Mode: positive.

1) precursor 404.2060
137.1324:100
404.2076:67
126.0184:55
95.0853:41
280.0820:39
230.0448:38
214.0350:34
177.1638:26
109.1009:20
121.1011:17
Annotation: Likely formula C22H29NO6 ([M+H]+, ion C22H30NO6+). Estimated probability 0.83. Elutes at 527 s.
Assigned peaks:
m/z 95.0853 C7H11+
m/z 109.1009 C8H13+
m/z 121.1011 C9H13+
m/z 126.0184 C5H4NO3+
m/z 214.0350 C8H8NO6+ loss of C14H22
m/z 230.0448 C12H8NO4+ loss of C10H22O2
m/z 280.0820 C13H14NO6+ loss of C9H16
m/z 404.2076 C22H30NO6+ precursor

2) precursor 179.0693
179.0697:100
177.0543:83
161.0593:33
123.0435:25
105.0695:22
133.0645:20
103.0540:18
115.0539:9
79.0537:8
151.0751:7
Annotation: The ion is C10H11O3+. Estimated probability 1.00. Elutes at 517 s.
Assigned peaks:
m/z 79.0537 C6H7+ loss of C4H4O3
m/z 103.0540 C8H7+ loss of C2H4O3
m/z 105.0695 C8H9+ loss of C2H2O3
m/z 115.0539 C9H7+ loss of CH2O2 + H2O
m/z 123.0435 C7H7O2+ loss of C3H4O
m/z 133.0645 C9H9O+ loss of CH2O2
m/z 151.0751 C9H11O2+ loss of CO
m/z 161.0593 C10H9O2+ loss of H2O
m/z 179.0697 C10H11O3+ precursor

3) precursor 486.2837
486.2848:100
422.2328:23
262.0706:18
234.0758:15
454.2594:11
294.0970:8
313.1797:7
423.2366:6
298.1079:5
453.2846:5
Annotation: Mass differences fit CH4O to 454.2594. Candidate ion formulas, none certain: C28H40NO6+ 0.47. Elutes at 517 s.

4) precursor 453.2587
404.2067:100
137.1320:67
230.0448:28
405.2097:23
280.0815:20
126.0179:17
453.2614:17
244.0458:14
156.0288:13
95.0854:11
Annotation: Candidate ion formulas, none certain: C23H37N2O7+ 0.61. Assuming C23H37N2O7+: peaks explained: 404.2067 C22H30NO6+, 280.0815 C13H14NO6+, 244.0458 C9H10NO7+, 230.0448 C12H8NO4+, 156.0288 C6H6NO4+, 126.0179 C5H4NO3+, 95.0854 C7H11+. Elutes at 524 s.

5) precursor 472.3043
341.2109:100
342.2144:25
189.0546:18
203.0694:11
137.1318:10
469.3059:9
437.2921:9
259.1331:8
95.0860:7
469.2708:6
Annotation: Ion formula probably C26H43NNaO5+. Another ion of the same compound would help confirm this. Estimated probability 0.72. Elutes at 512 s.
Assigned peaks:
m/z 95.0860 C7H11+
m/z 189.0546 C11H9O3+
m/z 203.0694 C12H11O3+
m/z 259.1331 C16H19O3+

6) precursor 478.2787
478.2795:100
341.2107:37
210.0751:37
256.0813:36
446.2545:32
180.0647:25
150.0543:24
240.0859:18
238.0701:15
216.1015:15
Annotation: Ion formula probably C26H40NO7+. Estimated probability 0.79. Elutes at 512 s.
Assigned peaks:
m/z 150.0543 C8H8NO2+
m/z 180.0647 C9H10NO3+
m/z 210.0751 C10H12NO4+
m/z 216.1015 C13H14NO2+
m/z 238.0701 C11H12NO5+
m/z 240.0859 C11H14NO5+
m/z 256.0813 C11H14NO6+
m/z 341.2107 C22H29O3+ loss of C4H11NO4
m/z 446.2545 C25H36NO6+ loss of CH4O
m/z 478.2795 C26H40NO7+ precursor

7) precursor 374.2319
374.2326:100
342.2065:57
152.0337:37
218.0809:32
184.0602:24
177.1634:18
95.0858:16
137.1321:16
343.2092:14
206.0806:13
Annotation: Likely formula C22H31NO4 ([M+H]+, ion C22H32NO4+). Estimated probability 0.79. Elutes at 528 s.
Assigned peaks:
m/z 95.0858 C7H11+
m/z 152.0337 C7H6NO3+
m/z 184.0602 C8H10NO4+ loss of C14H22
m/z 206.0806 C11H12NO3+ loss of C11H20O
m/z 218.0809 C12H12NO3+ loss of C10H20O
m/z 342.2065 C21H28NO3+ loss of CH4O
m/z 374.2326 C22H32NO4+ precursor

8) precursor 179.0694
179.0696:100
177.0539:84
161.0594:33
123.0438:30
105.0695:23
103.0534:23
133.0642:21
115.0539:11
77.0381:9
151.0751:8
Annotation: The ion is C10H11O3+. Estimated probability 1.00. Elutes at 520 s.
Assigned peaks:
m/z 77.0381 C6H5+ loss of C4H6O3
m/z 103.0534 C8H7+ loss of C2H4O3
m/z 105.0695 C8H9+ loss of C2H2O3
m/z 115.0539 C9H7+ loss of CH2O2 + H2O
m/z 123.0438 C7H7O2+ loss of C3H4O
m/z 133.0642 C9H9O+ loss of CH2O2
m/z 151.0751 C9H11O2+ loss of CO
m/z 161.0594 C10H9O2+ loss of H2O
m/z 179.0696 C10H11O3+ precursor

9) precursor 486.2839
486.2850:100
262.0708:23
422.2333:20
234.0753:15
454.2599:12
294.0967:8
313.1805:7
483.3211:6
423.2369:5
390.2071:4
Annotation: Mass differences fit CH4O to 454.2599. Candidate ion formulas, none certain: C28H40NO6+ 0.50. Assuming C28H40NO6+: assigned ions: 454.2599 C27H36NO5+, 422.2333 C26H32NO4+, 390.2071 C25H28NO3+, 313.1805 C20H25O3+, 294.0967 C14H16NO6+, 262.0708 C13H12NO5+, 234.0753 C12H12NO4+. Elutes at 524 s.

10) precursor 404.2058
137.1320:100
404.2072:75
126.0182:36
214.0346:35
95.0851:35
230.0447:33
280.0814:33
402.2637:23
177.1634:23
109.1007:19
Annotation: Likely formula C22H29NO6 ([M+H]+, ion C22H30NO6+). Estimated probability 0.83. Elutes at 524 s.
Assigned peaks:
m/z 95.0851 C7H11+
m/z 109.1007 C8H13+
m/z 126.0182 C5H4NO3+
m/z 214.0346 C8H8NO6+ loss of C14H22
m/z 230.0447 C12H8NO4+ loss of C10H22O2
m/z 280.0814 C13H14NO6+ loss of C9H16
m/z 404.2072 C22H30NO6+ precursor

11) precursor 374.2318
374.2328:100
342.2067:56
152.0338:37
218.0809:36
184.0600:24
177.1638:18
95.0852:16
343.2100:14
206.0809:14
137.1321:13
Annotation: Likely formula C22H31NO4 ([M+H]+, ion C22H32NO4+). Estimated probability 0.79. Elutes at 529 s.
Assigned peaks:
m/z 95.0852 C7H11+
m/z 152.0338 C7H6NO3+
m/z 184.0600 C8H10NO4+ loss of C14H22
m/z 206.0809 C11H12NO3+ loss of C11H20O
m/z 218.0809 C12H12NO3+ loss of C10H20O
m/z 342.2067 C21H28NO3+ loss of CH4O
m/z 374.2328 C22H32NO4+ precursor

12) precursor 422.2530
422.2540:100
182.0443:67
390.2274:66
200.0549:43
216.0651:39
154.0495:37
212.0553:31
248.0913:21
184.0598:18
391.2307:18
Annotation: Likely formula C23H35NO6 ([M+H]+, ion C23H36NO6+). Estimated probability 0.79. Elutes at 527 s.
Assigned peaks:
m/z 154.0495 C7H8NO3+
m/z 182.0443 C8H8NO4+
m/z 184.0598 C8H10NO4+
m/z 200.0549 C8H10NO5+
m/z 212.0553 C9H10NO5+
m/z 216.0651 C12H10NO3+
m/z 248.0913 C13H14NO4+ loss of C10H22O2
m/z 390.2274 C22H32NO5+ loss of CH4O
m/z 422.2540 C23H36NO6+ precursor

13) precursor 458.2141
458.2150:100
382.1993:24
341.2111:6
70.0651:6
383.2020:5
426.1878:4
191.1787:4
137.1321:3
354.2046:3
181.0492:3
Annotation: Mass differences fit CH4O to 426.1878. Fragments with one fitting formula: 70.0651 C4H8N+. Often a marker: 70.0651 (proline immonium); isomers are possible. Candidate ion formulas, none certain: C23H33NNaO7+ 0.29. Elutes at 529 s.

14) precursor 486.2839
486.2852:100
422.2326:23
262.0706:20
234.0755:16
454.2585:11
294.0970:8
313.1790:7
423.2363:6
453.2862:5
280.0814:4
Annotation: Mass differences fit CH4O to 454.2585. Elutes at 515 s.

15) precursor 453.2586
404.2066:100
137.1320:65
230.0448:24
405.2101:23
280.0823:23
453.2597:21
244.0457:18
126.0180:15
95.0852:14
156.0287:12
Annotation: Candidate ion formulas, none certain: C23H37N2O7+ 0.64. Assuming C23H37N2O7+: fragments: 404.2066 C22H30NO6+, 280.0823 C13H14NO6+, 244.0457 C9H10NO7+, 230.0448 C12H8NO4+, 156.0287 C6H6NO4+, 126.0180 C5H4NO3+, 95.0852 C7H11+. Elutes at 523 s.

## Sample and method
Organism or sample type: Ircinia (sponge)
Setting: Solomon Islands
Extract: dichloromethane-methanol (1:1)
Method: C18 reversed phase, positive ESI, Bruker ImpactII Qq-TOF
Material: frozen sponge tissue
Study: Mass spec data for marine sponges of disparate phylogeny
